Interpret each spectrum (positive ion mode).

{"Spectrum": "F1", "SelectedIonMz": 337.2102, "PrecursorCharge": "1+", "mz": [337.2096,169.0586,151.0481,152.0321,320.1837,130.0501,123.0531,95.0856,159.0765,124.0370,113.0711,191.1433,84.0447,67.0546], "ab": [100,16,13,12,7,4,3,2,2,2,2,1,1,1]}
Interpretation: [M+Na]+ of C16H30N2O4; a weak lead is 5-amino-5-oxo-2-(undecanoylamino)pentanoic acid, CCCCCCCCCCC(=O)NC(CCC(N)=O)C(=O)O or something close to it. Class: Carboxylic acids and derivatives. Estimated probability 0.52. It comes off at 4.9 min.
Possible structures for C16H30N2O4 [M+Na]+ (probability): 0.40 5-amino-5-oxo-2-(undecanoylamino)pentanoic acid, CCCCCCCCCCC(=O)NC(CCC(N)=O)C(=O)O; 0.60 other
Peak assignments: 67.0546 C5H7+; 84.0447 C4H6NO+; 95.0856 C7H11+; 113.0711 C5H9N2O+; 123.0531 C4H8N2NaO+; 124.0370 C4H7NNaO2+; 130.0501 C5H8NO3+; 151.0481 C5H8N2NaO2+ (C11H22O2 lost); 152.0321 C5H7NNaO3+ (C11H23NO lost); 159.0765 C6H11N2O3+ (C10H19NaO lost); 169.0586 C5H10N2NaO3+ (C11H20O lost); 191.1433 C13H19O+ (C3H11N2NaO3 lost); 320.1837 C16H27NNaO4+ (NH3 lost); 337.2096 C16H30N2NaO4+ precursor

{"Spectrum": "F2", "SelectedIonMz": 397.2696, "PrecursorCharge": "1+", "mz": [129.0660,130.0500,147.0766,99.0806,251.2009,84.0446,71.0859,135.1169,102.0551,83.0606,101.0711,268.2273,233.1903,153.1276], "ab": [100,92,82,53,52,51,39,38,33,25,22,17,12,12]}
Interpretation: Likely formula C21H36N2O5 ([M+H]+, ion C21H37N2O5+). Class: Carboxylic acids and derivatives. Estimated probability 0.77. It comes off at 5.0 min.
Peak assignments: 71.0859 C5H11+; 83.0606 C4H7N2+; 84.0446 C4H6NO+; 99.0806 C6H11O+; 101.0711 C4H9N2O+; 102.0551 C4H8NO2+; 129.0660 C5H9N2O2+; 130.0500 C5H8NO3+; 135.1169 C10H15+; 147.0766 C5H11N2O3+; 153.1276 C10H17O+; 233.1903 C16H25O+ (C5H12N2O4 lost); 251.2009 C16H27O2+ (C5H10N2O3 lost); 268.2273 C16H30NO2+ (C5H7NO3 lost)

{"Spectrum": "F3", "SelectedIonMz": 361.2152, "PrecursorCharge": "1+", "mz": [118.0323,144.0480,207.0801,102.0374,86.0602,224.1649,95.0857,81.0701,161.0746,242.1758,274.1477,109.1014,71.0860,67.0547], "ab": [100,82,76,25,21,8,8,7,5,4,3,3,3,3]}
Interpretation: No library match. Formula candidates: C17H33N2O4S+ (98% of fragment height). Small ions: 95.0857 C7H11+, 86.0602 C4H8NO+, 81.0701 C6H9+. It comes off at 5.0 min.

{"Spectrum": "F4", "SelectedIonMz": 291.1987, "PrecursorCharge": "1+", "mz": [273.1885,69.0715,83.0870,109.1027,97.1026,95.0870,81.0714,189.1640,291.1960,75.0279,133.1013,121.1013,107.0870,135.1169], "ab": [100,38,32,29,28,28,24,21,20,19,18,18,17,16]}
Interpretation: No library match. No confident formula. Mass differences fit H2O to 273.1885. It comes off at 5.0 min.

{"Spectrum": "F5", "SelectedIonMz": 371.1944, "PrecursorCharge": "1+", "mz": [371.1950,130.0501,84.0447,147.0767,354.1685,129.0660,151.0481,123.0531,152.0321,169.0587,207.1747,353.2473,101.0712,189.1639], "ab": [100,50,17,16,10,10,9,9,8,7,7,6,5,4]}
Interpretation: Tentative composition C19H28N2NaO4+. Class: Carboxylic acids and derivatives. Estimated probability 0.54. It comes off at 5.0 min.
Peak assignments: 84.0447 C4H6NO+; 101.0712 C4H9N2O+; 123.0531 C4H8N2NaO+; 129.0660 C5H9N2O2+; 130.0501 C5H8NO3+; 147.0767 C5H11N2O3+; 151.0481 C5H8N2NaO2+; 152.0321 C5H7NNaO3+; 169.0587 C5H10N2NaO3+; 189.1639 C14H21+ (C5H7N2NaO4 lost); 207.1747 C14H23O+ (C5H5N2NaO3 lost); 354.1685 C19H25NNaO4+ (NH3 lost); 371.1950 C19H28N2NaO4+ precursor

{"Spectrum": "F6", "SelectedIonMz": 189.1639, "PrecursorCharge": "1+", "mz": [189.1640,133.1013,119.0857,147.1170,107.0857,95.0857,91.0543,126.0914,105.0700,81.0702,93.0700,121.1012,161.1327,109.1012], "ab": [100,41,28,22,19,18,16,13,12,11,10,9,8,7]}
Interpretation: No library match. No confident formula. Mass differences fit C2H4 to 161.1327, C3H6 to 147.1170, C4H8 to 133.1013, C5H8 to 121.1012. Small ions: 161.1327 C12H17+, 147.1170 C11H15+, 133.1013 C10H13+, 121.1012 C9H13+, 119.0857 C9H11+, 109.1012 C8H13+, 107.0857 C8H11+, 105.0700 C8H9+, 95.0857 C7H11+, 93.0700 C7H9+, 91.0543 C7H7+, 81.0702 C6H9+. Often a marker: 91.0543 (benzyl or tropylium); isomers are possible. It comes off at 5.0 min.

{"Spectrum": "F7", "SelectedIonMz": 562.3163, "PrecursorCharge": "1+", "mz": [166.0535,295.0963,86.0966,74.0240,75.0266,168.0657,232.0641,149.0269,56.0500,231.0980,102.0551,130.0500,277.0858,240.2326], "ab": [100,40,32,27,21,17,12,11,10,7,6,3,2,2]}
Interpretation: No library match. No confident formula. Small ions: 168.0657 C8H10NO3+, 102.0551 C4H8NO2+, 86.0966 C5H12N+, 74.0240 C2H4NO2+, 56.0500 C3H6N+. Often a marker: 86.0966 (leucine or isoleucine immonium); isomers are possible. It comes off at 5.0 min.

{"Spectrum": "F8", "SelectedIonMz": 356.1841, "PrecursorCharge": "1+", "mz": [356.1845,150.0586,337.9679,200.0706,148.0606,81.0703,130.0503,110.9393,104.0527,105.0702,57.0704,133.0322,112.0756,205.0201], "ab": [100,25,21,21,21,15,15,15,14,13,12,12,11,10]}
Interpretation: Likely formula C19H27NO4 ([M+Na]+, ion C19H27NNaO4+). Another ion of the same compound would help confirm this. Estimated probability 0.80. It comes off at 5.0 min.
Peak assignments: 57.0704 C4H9+; 81.0703 C6H9+; 105.0702 C8H9+; 112.0756 C6H10NO+; 130.0503 C5H8NO3+; 148.0606 C5H10NO4+; 200.0706 C12H10NO2+ (C7H17NaO2 lost); 356.1845 C19H27NNaO4+ precursor

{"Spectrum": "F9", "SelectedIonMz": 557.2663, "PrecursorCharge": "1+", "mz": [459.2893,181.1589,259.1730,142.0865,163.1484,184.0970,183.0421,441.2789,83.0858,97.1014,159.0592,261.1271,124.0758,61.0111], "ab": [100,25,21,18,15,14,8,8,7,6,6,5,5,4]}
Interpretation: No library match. No confident formula. Mass differences fit H3PO4 to 459.2893. Small ions: 163.1484 C12H19+, 142.0865 C7H12NO2+, 124.0758 C7H10NO+, 97.1014 C7H13+, 83.0858 C6H11+. It comes off at 5.1 min.

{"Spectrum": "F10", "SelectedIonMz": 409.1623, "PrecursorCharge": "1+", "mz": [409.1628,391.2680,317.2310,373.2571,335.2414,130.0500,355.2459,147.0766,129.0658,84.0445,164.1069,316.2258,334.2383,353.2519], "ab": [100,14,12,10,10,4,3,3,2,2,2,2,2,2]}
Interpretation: The ion is C22H26NaO6+. Another ion of the same compound would help confirm this. It comes off at 5.1 min.

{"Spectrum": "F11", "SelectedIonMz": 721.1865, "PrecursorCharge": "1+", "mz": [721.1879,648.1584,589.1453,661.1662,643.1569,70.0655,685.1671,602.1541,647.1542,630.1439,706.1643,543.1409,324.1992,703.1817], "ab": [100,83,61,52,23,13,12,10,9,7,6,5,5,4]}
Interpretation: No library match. No confident formula. Mass differences fit 2 H2O to 685.1671, C2H4O2 to 661.1662, C5H8O4 to 589.1453. Small ions: 70.0655 C4H8N+. Often a marker: 70.0655 (proline immonium); isomers are possible. It comes off at 5.1 min.

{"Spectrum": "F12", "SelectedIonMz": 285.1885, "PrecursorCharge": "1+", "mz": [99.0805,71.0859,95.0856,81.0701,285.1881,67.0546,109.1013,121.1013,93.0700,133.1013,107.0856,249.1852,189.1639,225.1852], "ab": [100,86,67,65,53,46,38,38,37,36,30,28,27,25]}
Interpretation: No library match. Formula candidates: C16H29O2S+ (100% of fragment height). Small ions: 121.1013 C9H13+, 109.1013 C8H13+, 107.0856 C8H11+, 99.0805 C6H11O+, 95.0856 C7H11+, 93.0700 C7H9+, 81.0701 C6H9+, 71.0859 C5H11+, 67.0546 C5H7+. It comes off at 5.1 min.

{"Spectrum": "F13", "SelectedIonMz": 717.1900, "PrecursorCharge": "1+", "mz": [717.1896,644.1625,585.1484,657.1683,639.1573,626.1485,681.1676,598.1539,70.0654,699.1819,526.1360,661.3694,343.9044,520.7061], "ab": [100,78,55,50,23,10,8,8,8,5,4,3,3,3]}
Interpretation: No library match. No confident formula. Mass differences fit 2 H2O to 681.1676, C2H4O2 to 657.1683, C5H8O4 to 585.1484. Small ions: 70.0654 C4H8N+. It comes off at 5.1 min.

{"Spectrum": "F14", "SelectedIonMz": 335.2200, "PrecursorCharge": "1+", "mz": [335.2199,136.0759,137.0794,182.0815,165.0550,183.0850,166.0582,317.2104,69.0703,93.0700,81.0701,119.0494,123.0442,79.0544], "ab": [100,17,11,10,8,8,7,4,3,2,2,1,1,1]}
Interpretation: The ion is C18H32NaO4+. Another ion of the same compound would help confirm this. It comes off at 5.1 min.

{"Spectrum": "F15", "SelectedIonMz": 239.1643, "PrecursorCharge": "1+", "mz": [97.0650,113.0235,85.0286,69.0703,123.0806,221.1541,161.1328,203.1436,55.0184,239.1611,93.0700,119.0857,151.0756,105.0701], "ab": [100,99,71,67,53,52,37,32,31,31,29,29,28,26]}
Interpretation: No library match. No confident formula. Mass differences fit H2O to 221.1541, 2 H2O to 203.1436. Small ions: 161.1328 C12H17+, 151.0756 C9H11O2+, 123.0806 C8H11O+, 119.0857 C9H11+, 113.0235 C5H5O3+, 105.0701 C8H9+, 97.0650 C6H9O+, 93.0700 C7H9+, 85.0286 C4H5O2+, 69.0703 C5H9+, 55.0184 C3H3O+. It comes off at 5.1 min.

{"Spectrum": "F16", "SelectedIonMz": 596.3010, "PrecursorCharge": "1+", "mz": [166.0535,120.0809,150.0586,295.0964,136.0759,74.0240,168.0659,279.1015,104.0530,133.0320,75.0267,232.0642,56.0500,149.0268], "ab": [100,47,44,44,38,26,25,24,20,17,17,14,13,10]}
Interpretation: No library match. Formula candidates: C29H46N3O8S+ (98% of fragment height). Small ions: 168.0659 C8H10NO3+, 136.0759 C8H10NO+, 120.0809 C8H10N+, 74.0240 C2H4NO2+, 56.0500 C3H6N+. Often a marker: 136.0759 (tyrosine immonium), 120.0809 (phenylalanine immonium); isomers are possible. It comes off at 5.2 min.

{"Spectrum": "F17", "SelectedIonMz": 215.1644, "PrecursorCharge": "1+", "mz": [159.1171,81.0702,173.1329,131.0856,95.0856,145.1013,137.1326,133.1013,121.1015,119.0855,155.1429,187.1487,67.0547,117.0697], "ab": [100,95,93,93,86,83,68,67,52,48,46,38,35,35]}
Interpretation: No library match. No confident formula. Mass differences fit C2H4O2 to 155.1429. Small ions: 155.1429 C10H19O+, 137.1326 C10H17+, 95.0856 C7H11+, 81.0702 C6H9+, 67.0547 C5H7+. It comes off at 5.2 min.

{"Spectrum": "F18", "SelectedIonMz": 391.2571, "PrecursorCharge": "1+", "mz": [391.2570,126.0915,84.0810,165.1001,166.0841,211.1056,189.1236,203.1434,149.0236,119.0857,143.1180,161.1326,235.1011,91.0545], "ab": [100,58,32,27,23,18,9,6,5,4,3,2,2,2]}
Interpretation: Likely formula C20H36N2O4 ([M+Na]+, ion C20H36N2NaO4+). Class: Carboxylic acids and derivatives. Another ion of the same compound would help confirm this. Estimated probability 0.81. It comes off at 5.2 min.
Peak assignments: 84.0810 C5H10N+; 119.0857 C9H11+; 126.0915 C7H12NO+; 143.1180 C7H15N2O+; 149.0236 C8H5O3+; 161.1326 C12H17+; 165.1001 C7H14N2NaO+; 166.0841 C7H13NNaO2+; 189.1236 C8H17N2O3+; 203.1434 C14H19O+ (C6H17N2NaO3 lost); 211.1056 C8H16N2NaO3+ (C12H20O lost); 391.2570 C20H36N2NaO4+ precursor

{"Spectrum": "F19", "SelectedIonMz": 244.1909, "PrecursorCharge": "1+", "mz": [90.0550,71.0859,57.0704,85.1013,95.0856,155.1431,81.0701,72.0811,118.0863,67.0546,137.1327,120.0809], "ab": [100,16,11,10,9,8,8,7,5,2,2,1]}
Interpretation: Likely formula C13H25NO3 ([M+H]+, ion C13H26NO3+). Class: Carboxylic acids and derivatives. Estimated probability 0.99. It comes off at 5.2 min.
Possible structures for C13H25NO3 [M+H]+ (probability): 0.24 Ala-C10:0, CCCCCCCCCC(=O)NC(C)C(=O)O; 0.76 other
Peak assignments: 57.0704 C4H9+ (C9H17NO3 lost); 71.0859 C5H11+ (C8H15NO3 lost); 72.0811 C4H10N+ (C9H16O3 lost); 81.0701 C6H9+ (C7H17NO3 lost); 85.1013 C6H13+ (C7H13NO3 lost); 90.0550 C3H8NO2+ (C10H18O lost); 95.0856 C7H11+ (C6H15NO3 lost); 118.0863 C5H12NO2+ (C8H14O lost); 155.1431 C10H19O+ (C3H7NO2 lost)

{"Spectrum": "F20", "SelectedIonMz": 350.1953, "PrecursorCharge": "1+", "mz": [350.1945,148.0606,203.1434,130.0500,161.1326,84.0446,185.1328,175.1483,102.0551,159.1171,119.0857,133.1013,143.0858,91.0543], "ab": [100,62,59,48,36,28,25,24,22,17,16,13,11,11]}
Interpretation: Tentative composition C17H29NNaO5+. Another ion of the same compound would help confirm this. Estimated probability 0.85. It comes off at 5.2 min.
Peak assignments: 84.0446 C4H6NO+; 91.0543 C7H7+; 102.0551 C4H8NO2+; 119.0857 C9H11+; 130.0500 C5H8NO3+; 133.1013 C10H13+; 143.0858 C11H11+; 148.0606 C5H10NO4+; 159.1171 C12H15+ (C5H14NNaO5 lost); 161.1326 C12H17+ (C5H12NNaO5 lost); 175.1483 C13H19+ (C4H10NNaO5 lost); 185.1328 C14H17+ (C3H12NNaO5 lost); 203.1434 C14H19O+ (C3H10NNaO4 lost); 350.1945 C17H29NNaO5+ precursor

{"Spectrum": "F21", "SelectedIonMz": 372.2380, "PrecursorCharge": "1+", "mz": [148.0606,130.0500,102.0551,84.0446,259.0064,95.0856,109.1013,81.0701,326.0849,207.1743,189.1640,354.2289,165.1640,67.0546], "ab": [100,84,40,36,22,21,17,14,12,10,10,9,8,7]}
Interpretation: Likely formula C19H33NO6 ([M+H]+, ion C19H34NO6+). Estimated probability 0.85. It comes off at 5.3 min.
Peak assignments: 67.0546 C5H7+; 81.0701 C6H9+; 84.0446 C4H6NO+; 95.0856 C7H11+; 102.0551 C4H8NO2+; 109.1013 C8H13+; 130.0500 C5H8NO3+; 148.0606 C5H10NO4+; 165.1640 C12H21+; 189.1640 C14H21+ (C5H13NO6 lost); 207.1743 C14H23O+ (C5H11NO5 lost); 354.2289 C19H32NO5+ (H2O lost)

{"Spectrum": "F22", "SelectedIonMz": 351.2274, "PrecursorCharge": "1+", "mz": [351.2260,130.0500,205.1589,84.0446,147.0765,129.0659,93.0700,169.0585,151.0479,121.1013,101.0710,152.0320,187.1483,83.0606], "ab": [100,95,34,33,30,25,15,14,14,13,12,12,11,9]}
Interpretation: [M+Na]+ of C17H32N2O4; a weak lead is 5-amino-2-(dodecanoylamino)-5-oxopentanoic acid, CCCCCCCCCCCC(=O)NC(CCC(N)=O)C(=O)O or something close to it. Class: Carboxylic acids and derivatives. Estimated probability 0.54. It comes off at 5.3 min.
Possible structures for C17H32N2O4 [M+Na]+ (probability): 0.54 5-amino-2-(dodecanoylamino)-5-oxopentanoic acid, CCCCCCCCCCCC(=O)NC(CCC(N)=O)C(=O)O; 0.46 other
Peak assignments: 83.0606 C4H7N2+; 84.0446 C4H6NO+; 93.0700 C7H9+; 101.0710 C4H9N2O+; 121.1013 C9H13+; 129.0659 C5H9N2O2+; 130.0500 C5H8NO3+; 147.0765 C5H11N2O3+; 151.0479 C5H8N2NaO2+; 152.0320 C5H7NNaO3+ (C12H25NO lost); 169.0585 C5H10N2NaO3+ (C12H22O lost); 187.1483 C14H19+ (C3H13N2NaO4 lost); 205.1589 C14H21O+ (C3H11N2NaO3 lost); 351.2260 C17H32N2NaO4+ precursor

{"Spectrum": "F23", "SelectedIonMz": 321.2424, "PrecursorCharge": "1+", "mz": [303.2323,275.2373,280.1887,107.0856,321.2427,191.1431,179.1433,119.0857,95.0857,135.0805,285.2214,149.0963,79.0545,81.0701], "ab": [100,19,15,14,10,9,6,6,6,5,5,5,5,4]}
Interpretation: [M+H]+ of C20H32O3; a weak lead is 12,15-Epoxy-13,14-dimethyloctadeca-12,14,16-trienoic acid, CC=Cc1oc(CCCCCCCCCCC(=O)O)c(C)c1C or something close to it. Estimated probability 0.55. It comes off at 5.3 min.
Possible structures for C20H32O3 [M+H]+ (probability): 0.55 12,15-Epoxy-13,14-dimethyloctadeca-12,14,16-trienoic acid, CC=Cc1oc(CCCCCCCCCCC(=O)O)c(C)c1C; 0.06 6-Oxocativic acid, CC1=CC(=O)C2C(C)(C)CCCC2(C)C1CCC(C)CC(=O)O; 0.39 other
Peak assignments: 79.0545 C6H7+; 81.0701 C6H9+; 95.0857 C7H11+; 107.0856 C8H11+; 119.0857 C9H11+; 135.0805 C9H11O+ (C11H22O2 lost); 149.0963 C10H13O+ (C10H20O2 lost); 179.1433 C12H19O+ (C8H14O2 lost); 191.1431 C13H19O+ (C7H14O2 lost); 275.2373 C19H31O+ (CH2O2 lost); 285.2214 C20H29O+ (2 H2O lost); 303.2323 C20H31O2+ (H2O lost); 321.2427 C20H33O3+ precursor

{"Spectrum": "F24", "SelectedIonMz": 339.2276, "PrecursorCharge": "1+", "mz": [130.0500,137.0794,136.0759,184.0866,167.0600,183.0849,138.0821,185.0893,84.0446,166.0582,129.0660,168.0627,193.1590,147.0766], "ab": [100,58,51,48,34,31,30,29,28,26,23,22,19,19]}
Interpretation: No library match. No confident formula. Small ions: 147.0766 C5H11N2O3+, 136.0759 C8H10NO+, 130.0500 C5H8NO3+, 129.0660 C5H9N2O2+, 84.0446 C4H6NO+. Often a marker: 136.0759 (tyrosine immonium), 84.0446 (glutamate or glutamine fragment); isomers are possible. It comes off at 5.3 min.

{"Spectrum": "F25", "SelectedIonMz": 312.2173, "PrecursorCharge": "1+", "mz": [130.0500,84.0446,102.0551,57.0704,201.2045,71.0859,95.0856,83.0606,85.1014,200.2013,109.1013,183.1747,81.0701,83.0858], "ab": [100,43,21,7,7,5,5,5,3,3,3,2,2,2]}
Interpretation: [M+H-H2O]+ of C17H31NO5; probably glutamate dodecanoic acid, CCCCCCCCCCCC(=O)NC(CCC(=O)O)C(=O)O or a near isomer. Class: Carboxylic acids and derivatives. Estimated probability 0.79. It comes off at 5.3 min.
Possible structures for C17H31NO5 [M+H-H2O]+ (probability): 0.79 glutamate dodecanoic acid, CCCCCCCCCCCC(=O)NC(CCC(=O)O)C(=O)O; 0.21 other
Peak assignments: 57.0704 C4H9+; 71.0859 C5H11+; 84.0446 C4H6NO+; 95.0856 C7H11+; 102.0551 C4H8NO2+; 130.0500 C5H8NO3+ (C12H22O lost)

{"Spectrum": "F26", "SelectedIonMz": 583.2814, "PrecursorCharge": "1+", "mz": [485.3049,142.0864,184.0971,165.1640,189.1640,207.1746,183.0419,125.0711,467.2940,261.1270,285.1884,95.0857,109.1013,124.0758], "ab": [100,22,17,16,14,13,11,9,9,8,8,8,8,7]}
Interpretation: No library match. No confident formula. Mass differences fit H3PO4 to 485.3049. Small ions: 165.1640 C12H21+, 142.0864 C7H12NO2+, 125.0711 C6H9N2O+, 124.0758 C7H10NO+, 109.1013 C8H13+, 95.0857 C7H11+. It comes off at 5.4 min.

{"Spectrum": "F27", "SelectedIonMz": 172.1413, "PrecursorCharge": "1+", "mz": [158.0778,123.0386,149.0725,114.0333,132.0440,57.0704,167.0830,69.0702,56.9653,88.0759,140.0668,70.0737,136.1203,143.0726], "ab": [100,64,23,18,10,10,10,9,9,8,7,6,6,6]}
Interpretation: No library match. No confident formula. It comes off at 5.4 min.

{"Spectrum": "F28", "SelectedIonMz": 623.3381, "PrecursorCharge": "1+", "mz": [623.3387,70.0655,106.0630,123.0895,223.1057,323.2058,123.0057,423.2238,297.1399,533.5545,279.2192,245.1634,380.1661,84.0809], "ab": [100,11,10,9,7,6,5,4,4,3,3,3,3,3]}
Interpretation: Likely deferrioxamine E, O=C1CCC(O)=NCCCCCN(O)C(=O)CCC(O)=NCCCCCN(O)C(=O)CCC(O)=NCCCCCN1O (C27H48N6O9, [M+Na]+). Class: Macrolactams. Estimated probability 0.82. It comes off at 5.4 min.
Possible structures for C27H48N6O9 [M+Na]+ (probability): 0.82 deferrioxamine E, O=C1CCC(O)=NCCCCCN(O)C(=O)CCC(O)=NCCCCCN(O)C(=O)CCC(O)=NCCCCCN1O; 0.18 other
Peak assignments: 70.0655 C4H8N+; 84.0809 C5H10N+; 106.0630 C5H9NNa+; 123.0057 C4H4NaO3+; 123.0895 C5H12N2Na+; 223.1057 C9H16N2NaO3+; 245.1634 C13H22N2NaO+; 380.1661 C14H26N3O9+; 423.2238 C20H31N4O6+; 623.3387 C27H48N6NaO9+ precursor

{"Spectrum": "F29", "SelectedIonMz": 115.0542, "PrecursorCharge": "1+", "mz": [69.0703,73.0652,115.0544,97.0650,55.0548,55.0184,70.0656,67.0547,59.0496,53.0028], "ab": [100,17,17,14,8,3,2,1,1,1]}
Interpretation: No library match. No confident formula. It comes off at 5.5 min.

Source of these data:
Study organism: Bacteria
Instrument: Q Exactive
Strain: JB182
Study: Cheese culture extracts 20190516
